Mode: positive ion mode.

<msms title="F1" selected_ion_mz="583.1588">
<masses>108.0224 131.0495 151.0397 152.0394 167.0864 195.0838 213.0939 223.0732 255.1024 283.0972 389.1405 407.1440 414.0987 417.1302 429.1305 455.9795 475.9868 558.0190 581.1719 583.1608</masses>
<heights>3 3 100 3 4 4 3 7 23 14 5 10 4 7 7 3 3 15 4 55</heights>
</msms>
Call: Best ion formula, uncertain: C31H28NaO10+. This ion alone may not settle the call. (p = 0.54). Elutes at 204 s.

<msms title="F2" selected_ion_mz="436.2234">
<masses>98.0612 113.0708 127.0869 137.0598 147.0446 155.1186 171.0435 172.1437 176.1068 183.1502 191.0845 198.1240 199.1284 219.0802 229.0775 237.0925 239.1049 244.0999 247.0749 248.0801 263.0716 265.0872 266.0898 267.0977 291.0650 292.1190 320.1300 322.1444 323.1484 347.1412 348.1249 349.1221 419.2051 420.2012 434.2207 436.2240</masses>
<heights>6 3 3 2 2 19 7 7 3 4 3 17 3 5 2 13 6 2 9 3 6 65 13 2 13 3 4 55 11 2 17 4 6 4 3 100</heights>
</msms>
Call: Ion C25H30N3O4+, likely [M+H]+ of C25H29N3O4; structure open. (p = 0.91). Elutes at 161 s.
Candidates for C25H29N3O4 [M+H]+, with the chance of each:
  0.19 Cadabicine, O=C1C=Cc2ccc(O)c(c2)Oc2ccc(cc2)C=CC(=O)NCCCNCCCCN1
  0.03 O=C1C=Cc2ccc(cc2)Oc2cc(ccc2O)C=CC(=O)NCCCNCCCCN1 (in silico)
  0.78 not listed

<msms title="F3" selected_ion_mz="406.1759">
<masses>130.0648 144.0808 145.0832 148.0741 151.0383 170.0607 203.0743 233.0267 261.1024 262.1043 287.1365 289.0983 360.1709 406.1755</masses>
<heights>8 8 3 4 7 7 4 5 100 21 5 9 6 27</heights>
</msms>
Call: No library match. No confident formula. Low-mass fragments fit 144.0808 C10H10N+, 130.0648 C9H8N+. Elutes at 166 s.

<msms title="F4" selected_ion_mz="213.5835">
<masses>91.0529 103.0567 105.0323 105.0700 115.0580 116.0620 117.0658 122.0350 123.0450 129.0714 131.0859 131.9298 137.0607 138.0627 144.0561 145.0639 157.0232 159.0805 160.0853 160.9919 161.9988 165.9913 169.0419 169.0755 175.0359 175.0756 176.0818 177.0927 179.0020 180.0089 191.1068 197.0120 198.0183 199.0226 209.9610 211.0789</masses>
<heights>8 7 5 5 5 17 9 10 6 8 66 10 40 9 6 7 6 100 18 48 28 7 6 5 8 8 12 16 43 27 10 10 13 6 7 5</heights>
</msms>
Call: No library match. No confident formula. Elutes at 252 s.

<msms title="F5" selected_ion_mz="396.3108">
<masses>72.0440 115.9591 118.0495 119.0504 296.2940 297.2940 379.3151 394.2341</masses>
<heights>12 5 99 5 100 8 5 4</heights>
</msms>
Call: Best ion formula, uncertain: C23H42NO4+. (p = 0.72). Elutes at 290 s.

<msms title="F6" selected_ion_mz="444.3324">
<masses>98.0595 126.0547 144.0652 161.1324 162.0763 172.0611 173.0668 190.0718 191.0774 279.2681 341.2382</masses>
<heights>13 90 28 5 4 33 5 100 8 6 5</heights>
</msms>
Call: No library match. No confident formula. Low-mass fragments fit 161.1324 C12H17+, 144.0652 C6H10NO3+, 126.0547 C6H8NO2+. Elutes at 303 s.

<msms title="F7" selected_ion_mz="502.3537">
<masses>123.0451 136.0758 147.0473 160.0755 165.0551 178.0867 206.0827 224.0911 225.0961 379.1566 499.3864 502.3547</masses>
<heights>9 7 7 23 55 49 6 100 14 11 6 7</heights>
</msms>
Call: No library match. No confident formula. Low-mass fragments fit 160.0755 C10H10NO+, 136.0758 C8H10NO+. Elutes at 304 s.

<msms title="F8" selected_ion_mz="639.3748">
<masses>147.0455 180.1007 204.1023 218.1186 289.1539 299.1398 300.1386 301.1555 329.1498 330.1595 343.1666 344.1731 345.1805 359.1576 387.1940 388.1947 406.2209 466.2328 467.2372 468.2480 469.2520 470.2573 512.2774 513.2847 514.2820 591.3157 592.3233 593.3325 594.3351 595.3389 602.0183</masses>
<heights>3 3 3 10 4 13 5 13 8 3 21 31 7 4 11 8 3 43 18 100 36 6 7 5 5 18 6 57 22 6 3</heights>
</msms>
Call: Peaks explained: 593.3325 C33H45N4O6+, 466.2328 C26H32N3O5+, 343.1666 C19H23N2O4+, 301.1555 C17H21N2O3+, 299.1398 C17H19N2O3+, 218.1186 C13H16NO2+. Ion C35H51N4O7+, likely [M+H]+ of C35H50N4O7; structure open. Elutes at 179 s.

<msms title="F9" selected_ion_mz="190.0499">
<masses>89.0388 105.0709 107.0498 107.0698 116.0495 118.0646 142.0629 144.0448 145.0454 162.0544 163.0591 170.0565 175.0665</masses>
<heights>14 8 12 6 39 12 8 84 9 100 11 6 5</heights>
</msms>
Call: Peaks explained: 162.0544 C9H8NO2+, 144.0448 C9H6NO+, 118.0646 C8H8N+, 116.0495 C8H6N+, 107.0498 C7H7O+, 89.0388 C7H5+. [M+H]+ of C10H7NO3, probably Kynurenic acid, O=C(O)c1cc(=O)c2ccccc2[nH]1. Likely class: Quinolines and derivatives. (p = 0.76). Elutes at 137 s.
Candidates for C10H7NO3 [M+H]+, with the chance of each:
  0.76 Kynurenic acid, O=C(O)c1cc(=O)c2ccccc2[nH]1
  0.05 8-hydroxy-2-quinolinecarboxylic acid, O=C(O)c1ccc2cccc(O)c2n1
  0.19 not listed
